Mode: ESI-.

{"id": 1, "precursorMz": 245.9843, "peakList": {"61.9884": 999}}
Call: Ranked ion formulas (unconfirmed): C4H9NO7PS- (63% of fragment height). It comes off at 1849 s. CE 53.

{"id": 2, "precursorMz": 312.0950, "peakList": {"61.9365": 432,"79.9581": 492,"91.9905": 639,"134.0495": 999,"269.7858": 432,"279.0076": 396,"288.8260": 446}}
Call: Composition C11H14N5O6-; not identified further. A better scan would help confirm this. Much of the strong signal is not assigned to this ion. It comes off at 1850 s. CE 53.

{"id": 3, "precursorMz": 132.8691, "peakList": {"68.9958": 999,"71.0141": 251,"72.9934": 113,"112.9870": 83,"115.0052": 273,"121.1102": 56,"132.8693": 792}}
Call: Not annotated. The spectrum may be mixed. It comes off at 1869 s. CE 53.

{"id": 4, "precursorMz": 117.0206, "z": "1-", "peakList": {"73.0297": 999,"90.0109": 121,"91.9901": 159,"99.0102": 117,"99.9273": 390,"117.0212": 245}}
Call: Mass differences fit H2O to 99.0102, HCN to 90.0109, CO2 to 73.0297. By mass alone: 73.0297 C3H5O2-. It comes off at 1846 s. CE 53.

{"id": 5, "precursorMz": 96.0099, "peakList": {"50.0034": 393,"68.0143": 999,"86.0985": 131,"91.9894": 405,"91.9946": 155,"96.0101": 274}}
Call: Mass differences fit CO to 68.0143, CH2O2 to 50.0034. By mass alone: 68.0143 C3H2NO-. It comes off at 1846 s. CE 53.

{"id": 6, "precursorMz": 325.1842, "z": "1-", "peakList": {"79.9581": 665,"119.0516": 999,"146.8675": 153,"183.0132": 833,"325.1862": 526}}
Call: Likely formula C18H30O3S ([M-H]-, ion C18H29O3S-). Class: Benzene and substituted derivatives. (p = 0.77). It comes off at 1846 s. CE 53.
Assigned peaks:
325.1862 C18H29O3S- precursor
183.0132 C8H7O3S- (loss of C10H22)
Chance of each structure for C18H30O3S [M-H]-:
0.07 4-dodecan-3-ylbenzenesulfonic acid, CCCCCCCCCC(CC)c1ccc(S(=O)(=O)O)cc1
0.04 4-dodecan-5-ylbenzenesulfonic acid, CCCCCCCC(CCCC)c1ccc(S(=O)(=O)O)cc1
0.04 4-dodecan-2-ylbenzenesulfonic acid, CCCCCCCCCCC(C)c1ccc(S(=O)(=O)O)cc1
0.04 4-dodecan-4-ylbenzenesulfonic acid, CCCCCCCCC(CCC)c1ccc(S(=O)(=O)O)cc1
0.04 4-dodecan-6-ylbenzenesulfonic acid, CCCCCCC(CCCCC)c1ccc(S(=O)(=O)O)cc1
0.77 something else

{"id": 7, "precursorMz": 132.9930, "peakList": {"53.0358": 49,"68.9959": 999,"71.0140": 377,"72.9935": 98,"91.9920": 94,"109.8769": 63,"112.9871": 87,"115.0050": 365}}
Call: By mass alone: 71.0140 C3H3O2-. The spectrum may be mixed. It comes off at 1878 s. CE 53.

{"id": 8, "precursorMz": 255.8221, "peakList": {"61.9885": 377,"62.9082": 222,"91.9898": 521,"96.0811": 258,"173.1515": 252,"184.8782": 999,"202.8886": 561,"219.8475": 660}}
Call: Reads as inorganic or metal-containing ion. (p = 0.80). It comes off at 1866 s. CE 53.

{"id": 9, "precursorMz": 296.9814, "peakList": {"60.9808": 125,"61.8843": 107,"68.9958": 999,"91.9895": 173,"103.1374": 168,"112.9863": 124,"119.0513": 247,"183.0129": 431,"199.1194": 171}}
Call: Composition C5H4F6NaO6-; not identified further. Another ion of the same compound would help confirm this. It comes off at 1879 s. CE 53.

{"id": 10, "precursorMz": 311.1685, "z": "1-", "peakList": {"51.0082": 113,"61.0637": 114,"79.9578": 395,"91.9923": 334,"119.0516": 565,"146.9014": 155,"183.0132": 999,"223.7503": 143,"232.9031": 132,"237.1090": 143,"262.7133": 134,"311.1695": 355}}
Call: Composition C17H27O3S-; not identified further. A better scan would help confirm this. It comes off at 1849 s. CE 53.

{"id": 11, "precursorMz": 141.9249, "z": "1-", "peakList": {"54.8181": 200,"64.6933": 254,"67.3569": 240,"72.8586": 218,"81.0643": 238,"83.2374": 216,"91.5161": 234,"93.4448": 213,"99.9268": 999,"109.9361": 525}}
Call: Reads as inorganic or metal-containing ion. A better scan would help confirm this. (p = 0.78). It comes off at 1850 s. CE 53.

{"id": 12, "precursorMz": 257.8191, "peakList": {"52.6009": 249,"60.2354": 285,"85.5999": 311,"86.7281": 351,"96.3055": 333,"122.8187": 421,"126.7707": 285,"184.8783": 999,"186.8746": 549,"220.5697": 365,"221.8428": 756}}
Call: Reads as inorganic or metal-containing ion. A better scan would help confirm this. (p = 0.78). It comes off at 1856 s. CE 53.

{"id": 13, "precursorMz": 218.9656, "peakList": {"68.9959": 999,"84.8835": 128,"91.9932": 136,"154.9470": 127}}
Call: Likely 1,1,1,3,3,3-hexafluoropropane-2,2-diol, OC(O)(C(F)(F)F)C(F)(F)F (C3H2F6O2, [M+Cl]-). A better scan would help confirm this. (p = 0.76). It comes off at 1862 s. CE 53.
Assigned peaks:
68.9959 CF3- (loss of C2H2ClF3O2)
Chance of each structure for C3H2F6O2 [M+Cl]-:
0.76 1,1,1,3,3,3-hexafluoropropane-2,2-diol, OC(O)(C(F)(F)F)C(F)(F)F
0.24 something else

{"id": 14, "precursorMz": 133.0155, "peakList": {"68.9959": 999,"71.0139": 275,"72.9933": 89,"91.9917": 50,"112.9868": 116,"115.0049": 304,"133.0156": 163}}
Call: Ion formula probably C5HN4O-. A better scan would help confirm this. The spectrum may be mixed. It comes off at 1865 s. CE 53.

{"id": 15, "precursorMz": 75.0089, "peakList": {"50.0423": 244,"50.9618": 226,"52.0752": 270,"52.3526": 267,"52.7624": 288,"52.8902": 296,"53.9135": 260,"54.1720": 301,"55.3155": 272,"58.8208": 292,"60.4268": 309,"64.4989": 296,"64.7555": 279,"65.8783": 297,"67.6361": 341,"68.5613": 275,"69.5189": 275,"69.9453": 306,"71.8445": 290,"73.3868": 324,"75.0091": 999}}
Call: Reads as inorganic or metal-containing ion. (p = 0.65). It comes off at 1856 s. CE 53.

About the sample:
Source: Mus musculus
Acquired on: Thermo Q Exactive Orbitrap
Study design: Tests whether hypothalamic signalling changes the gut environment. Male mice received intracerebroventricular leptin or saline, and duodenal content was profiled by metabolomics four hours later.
Run details: dose: 3 µg per mouse; material: duodenum intestinal content; time: 4 h after injection; treatment: intracerebroventricular leptin; treatment group: Leptin
Project: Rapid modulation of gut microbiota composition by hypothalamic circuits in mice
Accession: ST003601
